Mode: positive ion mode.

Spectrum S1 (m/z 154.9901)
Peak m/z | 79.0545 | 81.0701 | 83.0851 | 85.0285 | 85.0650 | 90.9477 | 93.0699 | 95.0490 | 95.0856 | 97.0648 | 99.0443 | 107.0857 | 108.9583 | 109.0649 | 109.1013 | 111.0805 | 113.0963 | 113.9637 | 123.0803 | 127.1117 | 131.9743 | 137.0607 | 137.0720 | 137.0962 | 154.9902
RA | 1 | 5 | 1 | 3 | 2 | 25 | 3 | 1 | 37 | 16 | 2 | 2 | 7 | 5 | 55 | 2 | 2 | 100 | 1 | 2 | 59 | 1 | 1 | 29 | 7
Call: Probably not a sample metabolite as such: iron adduct ion, FeC4H7N2O+. It comes off at 376 s.

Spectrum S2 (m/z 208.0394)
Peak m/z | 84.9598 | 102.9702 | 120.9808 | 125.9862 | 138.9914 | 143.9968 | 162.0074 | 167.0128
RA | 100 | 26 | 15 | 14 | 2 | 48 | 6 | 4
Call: Probably not a sample metabolite as such: calcium adduct ion, CaC7H10N3O2+. It comes off at 389 s.

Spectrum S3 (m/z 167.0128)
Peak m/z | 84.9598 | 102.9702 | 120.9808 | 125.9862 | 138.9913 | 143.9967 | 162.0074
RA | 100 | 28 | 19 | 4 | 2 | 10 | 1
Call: Reads as inorganic or metal-containing ion. It comes off at 391 s.

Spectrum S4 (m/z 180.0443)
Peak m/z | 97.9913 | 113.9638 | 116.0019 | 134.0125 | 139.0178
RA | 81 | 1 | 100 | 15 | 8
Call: Probably not a sample metabolite as such: calcium adduct ion, CaC6H10N3O+. It comes off at 392 s.

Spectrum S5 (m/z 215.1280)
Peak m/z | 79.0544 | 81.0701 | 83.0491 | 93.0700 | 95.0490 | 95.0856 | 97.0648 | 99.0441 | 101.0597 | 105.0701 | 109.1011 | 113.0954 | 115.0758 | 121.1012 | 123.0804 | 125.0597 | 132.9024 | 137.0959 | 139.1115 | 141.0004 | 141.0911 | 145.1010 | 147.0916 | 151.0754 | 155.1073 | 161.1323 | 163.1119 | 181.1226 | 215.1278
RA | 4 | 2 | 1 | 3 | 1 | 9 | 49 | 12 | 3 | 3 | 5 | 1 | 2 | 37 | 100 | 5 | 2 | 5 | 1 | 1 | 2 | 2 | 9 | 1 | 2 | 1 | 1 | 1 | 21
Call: C11H19O4+; most likely C11H18O4 as [M+H]+. No structure assigned. It comes off at 395 s.
Peak formulas, by exact mass: 79.0544 = C6H7+ | 95.0856 = C7H11+ | 97.0648 = C6H9O+ | 99.0441 = C5H7O2+ | 109.1011 = C8H13+ | 121.1012 = C9H13+ | 123.0804 = C8H11O+ | 125.0597 = C7H9O2+ | 137.0959 = C9H13O+ | 215.1278 = C11H19O4+ (precursor)

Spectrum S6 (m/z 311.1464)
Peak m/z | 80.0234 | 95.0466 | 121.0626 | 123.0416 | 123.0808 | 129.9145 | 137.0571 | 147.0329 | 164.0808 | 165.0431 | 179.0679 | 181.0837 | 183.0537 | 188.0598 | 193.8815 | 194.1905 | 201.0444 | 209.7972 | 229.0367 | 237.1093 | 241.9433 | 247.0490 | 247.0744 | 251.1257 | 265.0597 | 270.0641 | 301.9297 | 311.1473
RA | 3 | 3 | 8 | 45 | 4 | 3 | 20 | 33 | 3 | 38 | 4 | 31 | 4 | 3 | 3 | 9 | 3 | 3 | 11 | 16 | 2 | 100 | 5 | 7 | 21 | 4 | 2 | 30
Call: Best ion formula, uncertain: C14H24NaO6+. A better scan would help confirm this. Some main peaks are unassigned, so the spectrum may be mixed. It comes off at 399 s.

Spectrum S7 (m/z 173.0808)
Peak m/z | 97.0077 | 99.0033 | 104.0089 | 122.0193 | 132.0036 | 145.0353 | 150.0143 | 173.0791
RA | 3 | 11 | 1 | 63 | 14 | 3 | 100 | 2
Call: Ion formula C8H13O4+; adduct and structure open. Another ion of the same compound would help confirm this. Some main peaks are unassigned, so the spectrum may be mixed. It comes off at 399 s.

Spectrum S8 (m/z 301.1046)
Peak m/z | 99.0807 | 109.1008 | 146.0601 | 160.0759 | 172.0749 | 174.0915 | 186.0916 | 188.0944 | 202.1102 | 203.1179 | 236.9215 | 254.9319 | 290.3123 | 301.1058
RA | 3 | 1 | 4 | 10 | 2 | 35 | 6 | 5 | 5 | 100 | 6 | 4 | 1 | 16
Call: Ion formula C12H22KO6+; adduct and structure open. Another ion of the same compound would help confirm this. Some main peaks are unassigned, so the spectrum may be mixed. It comes off at 400 s.

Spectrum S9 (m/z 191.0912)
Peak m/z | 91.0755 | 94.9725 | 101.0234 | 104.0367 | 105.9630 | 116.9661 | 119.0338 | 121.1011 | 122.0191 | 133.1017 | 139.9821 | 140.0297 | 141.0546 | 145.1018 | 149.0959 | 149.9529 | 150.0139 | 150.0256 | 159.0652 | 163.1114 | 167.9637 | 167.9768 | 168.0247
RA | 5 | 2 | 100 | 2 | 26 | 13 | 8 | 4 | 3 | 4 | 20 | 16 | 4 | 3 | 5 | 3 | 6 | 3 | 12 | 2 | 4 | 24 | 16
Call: C8H15O5+; most likely C8H14O5 as [M+H]+. No structure assigned. Some main peaks are unassigned, so the spectrum may be mixed. It comes off at 400 s.

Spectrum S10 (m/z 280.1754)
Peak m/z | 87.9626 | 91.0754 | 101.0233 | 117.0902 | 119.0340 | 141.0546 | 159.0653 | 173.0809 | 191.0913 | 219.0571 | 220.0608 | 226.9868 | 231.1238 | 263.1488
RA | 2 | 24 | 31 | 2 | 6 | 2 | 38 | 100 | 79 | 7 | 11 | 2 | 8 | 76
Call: C12H26NO6+; most likely C12H22O6 as [M+NH4]+. No structure assigned. It comes off at 401 s.
Peak formulas, by exact mass: 91.0754 = C4H11O2+ | 101.0233 = C4H5O3+ | 119.0340 = C4H7O4+ | 191.0913 = C8H15O5+ | 263.1488 = C12H23O6+
Ranked candidates for C12H22O6 [M+NH4]+: bis(2-methoxypropyl) butanedioate, COC(C)COC(=O)CCC(=O)OCC(C)OC (15%) | bis(3-methoxypropyl) butanedioate, COCCCOC(=O)CCC(=O)OCCCOC (in silico) (13%) | bis(2-methoxypropyl) 2-methylpropanedioate, COC(C)COC(=O)C(C)C(=O)OCC(C)OC (3%) | bis(1-methoxypropan-2-yl) butanedioate, COCC(C)OC(=O)CCC(=O)OC(C)COC (in silico) (3%) | other (66%)

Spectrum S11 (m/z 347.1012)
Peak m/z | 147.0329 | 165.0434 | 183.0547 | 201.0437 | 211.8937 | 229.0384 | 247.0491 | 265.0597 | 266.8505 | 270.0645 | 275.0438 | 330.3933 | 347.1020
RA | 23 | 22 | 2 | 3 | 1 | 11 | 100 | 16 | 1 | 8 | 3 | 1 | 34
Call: Probably not a sample metabolite as such: calcium adduct ion, CaC13H23O8+. It comes off at 401 s.

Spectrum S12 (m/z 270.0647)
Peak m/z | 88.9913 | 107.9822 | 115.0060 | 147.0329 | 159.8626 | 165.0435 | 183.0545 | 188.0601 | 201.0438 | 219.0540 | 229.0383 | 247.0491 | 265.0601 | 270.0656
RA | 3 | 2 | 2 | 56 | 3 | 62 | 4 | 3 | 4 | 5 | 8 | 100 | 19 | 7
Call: Probably not a sample metabolite as such: calcium adduct ion, CaC10H16NO5+. It comes off at 402 s.

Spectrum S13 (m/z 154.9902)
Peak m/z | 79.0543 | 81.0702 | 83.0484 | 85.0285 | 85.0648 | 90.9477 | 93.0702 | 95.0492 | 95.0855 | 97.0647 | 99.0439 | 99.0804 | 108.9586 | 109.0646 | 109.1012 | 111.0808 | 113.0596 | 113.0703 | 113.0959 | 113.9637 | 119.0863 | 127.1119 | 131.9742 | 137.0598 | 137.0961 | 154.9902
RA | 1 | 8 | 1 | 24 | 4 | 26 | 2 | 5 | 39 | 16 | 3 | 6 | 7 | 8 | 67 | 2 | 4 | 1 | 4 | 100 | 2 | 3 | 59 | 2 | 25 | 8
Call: Probably not a sample metabolite as such: iron adduct ion, FeC4H7N2O+. It comes off at 407 s.

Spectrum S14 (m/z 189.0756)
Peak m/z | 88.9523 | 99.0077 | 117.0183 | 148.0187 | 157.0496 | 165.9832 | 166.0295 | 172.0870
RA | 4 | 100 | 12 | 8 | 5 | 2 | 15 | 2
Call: C8H13O5+; most likely C8H12O5 as [M+H]+. No structure assigned. It comes off at 410 s.
Peak formulas, by exact mass: 99.0077 = C4H3O3+ | 117.0183 = C4H5O4+ | 157.0496 = C7H9O4+

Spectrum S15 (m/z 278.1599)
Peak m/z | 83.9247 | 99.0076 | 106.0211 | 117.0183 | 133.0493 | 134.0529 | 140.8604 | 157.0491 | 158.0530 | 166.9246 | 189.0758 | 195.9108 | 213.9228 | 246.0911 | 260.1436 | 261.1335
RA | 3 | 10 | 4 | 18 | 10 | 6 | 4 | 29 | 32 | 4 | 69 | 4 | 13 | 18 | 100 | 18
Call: Losses from the precursor: NH3 to 261.1335. By mass alone: 117.0183 C4H5O4+. It comes off at 411 s.

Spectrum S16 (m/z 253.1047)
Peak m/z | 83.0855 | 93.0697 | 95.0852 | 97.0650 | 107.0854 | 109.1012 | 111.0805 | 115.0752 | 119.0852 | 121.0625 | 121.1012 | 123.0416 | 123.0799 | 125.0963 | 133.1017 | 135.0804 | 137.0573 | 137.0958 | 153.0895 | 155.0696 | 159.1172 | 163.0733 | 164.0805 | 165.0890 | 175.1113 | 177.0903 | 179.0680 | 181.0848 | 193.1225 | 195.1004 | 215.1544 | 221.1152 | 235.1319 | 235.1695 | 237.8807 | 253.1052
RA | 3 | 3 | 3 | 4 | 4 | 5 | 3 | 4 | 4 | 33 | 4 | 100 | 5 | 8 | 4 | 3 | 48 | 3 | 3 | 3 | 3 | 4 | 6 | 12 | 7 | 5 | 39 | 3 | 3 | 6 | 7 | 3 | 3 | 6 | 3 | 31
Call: C11H18NaO5+; most likely C11H18O5 as [M+Na]+. No structure assigned. It comes off at 414 s.
Peak formulas, by exact mass: 97.0650 = C6H9O+ | 109.1012 = C8H13+ | 115.0752 = C6H11O2+ | 119.0852 = C9H11+ | 121.0625 = C6H10NaO+ | 123.0416 = C5H8NaO2+ | 123.0799 = C8H11O+ | 125.0963 = C8H13O+ | 137.0573 = C6H10NaO2+ | 165.0890 = C8H14NaO2+ | 177.0903 = C11H13O2+ | 179.0680 = C8H12NaO3+ | 253.1052 = C11H18NaO5+ (precursor)

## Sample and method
Source given for the study: environmental samples
Acquired on: Q Exactive
Preparation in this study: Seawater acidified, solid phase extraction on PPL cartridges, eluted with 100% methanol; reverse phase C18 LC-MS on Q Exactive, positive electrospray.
Setting: oxycline
Material: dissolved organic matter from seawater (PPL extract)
Extract: solid phase extraction (PPL), methanol
Method: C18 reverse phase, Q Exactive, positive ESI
Study: Lab ETNP 2017 and 2018
Keywords: DOM, marine metabolomes
